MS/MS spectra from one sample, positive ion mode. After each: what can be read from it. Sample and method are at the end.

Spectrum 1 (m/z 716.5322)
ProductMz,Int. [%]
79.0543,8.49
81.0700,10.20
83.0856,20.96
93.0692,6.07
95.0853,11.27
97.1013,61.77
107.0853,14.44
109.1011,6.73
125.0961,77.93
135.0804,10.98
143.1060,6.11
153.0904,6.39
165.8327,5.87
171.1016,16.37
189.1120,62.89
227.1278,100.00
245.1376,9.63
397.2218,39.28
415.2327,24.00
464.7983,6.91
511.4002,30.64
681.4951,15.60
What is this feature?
Ion formula probably C39H74NO10+. RT = 8.4 min.
Assigned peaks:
- m/z 681.4951 C39H69O9+ (H2O + NH3 lost)
- m/z 511.4002 C30H55O6+
- m/z 415.2327 C21H35O8+
- m/z 245.1376 C12H21O5+
- m/z 227.1278 C12H19O4+
- m/z 189.1120 C9H17O4+
- m/z 171.1016 C9H15O3+
- m/z 153.0904 C9H13O2+
- m/z 143.1060 C8H15O2+
- m/z 109.1011 C8H13+
- m/z 107.0853 C8H11+
- m/z 97.1013 C7H13+
- m/z 95.0853 C7H11+
- m/z 93.0692 C7H9+
- m/z 83.0856 C6H11+
- m/z 81.0700 C6H9+
- m/z 79.0543 C6H7+

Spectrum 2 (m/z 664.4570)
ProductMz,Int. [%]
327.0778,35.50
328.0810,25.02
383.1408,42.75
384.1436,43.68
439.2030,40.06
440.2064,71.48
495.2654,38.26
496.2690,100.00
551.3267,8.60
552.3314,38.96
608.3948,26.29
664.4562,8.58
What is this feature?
Ion formula probably C42H64O4P+. The selected precursor is its M+1 isotope peak. RT = 8.6 min

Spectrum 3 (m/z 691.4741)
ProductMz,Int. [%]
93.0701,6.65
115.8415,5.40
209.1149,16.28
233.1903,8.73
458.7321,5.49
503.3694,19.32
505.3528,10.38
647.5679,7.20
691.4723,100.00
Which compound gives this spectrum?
Ion formula probably C38H68NaO9+. RT = 8.5 min.
Assigned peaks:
- m/z 691.4723 C38H68NaO9+ precursor
- m/z 505.3528 C30H49O6+
- m/z 503.3694 C29H52NaO5+
- m/z 233.1903 C16H25O+
- m/z 209.1149 C10H18NaO3+
- m/z 93.0701 C7H9+

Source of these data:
Study organism: Homo sapiens
MS platform: Q Exactive
Setting: house
Extract: ethanol
Material: surface swab
Project: Homechem LCMS data
